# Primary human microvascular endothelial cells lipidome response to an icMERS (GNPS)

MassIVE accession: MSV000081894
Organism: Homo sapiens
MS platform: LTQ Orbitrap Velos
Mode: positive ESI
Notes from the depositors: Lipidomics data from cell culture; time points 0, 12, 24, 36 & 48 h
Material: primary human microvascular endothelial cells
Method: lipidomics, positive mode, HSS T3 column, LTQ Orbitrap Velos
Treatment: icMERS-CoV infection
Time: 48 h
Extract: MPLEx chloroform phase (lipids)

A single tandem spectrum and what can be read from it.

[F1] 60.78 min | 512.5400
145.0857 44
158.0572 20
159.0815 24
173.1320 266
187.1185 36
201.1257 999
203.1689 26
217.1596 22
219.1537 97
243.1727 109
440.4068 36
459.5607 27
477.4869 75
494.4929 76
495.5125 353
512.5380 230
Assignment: Small ions: 173.1320 C13H17+.
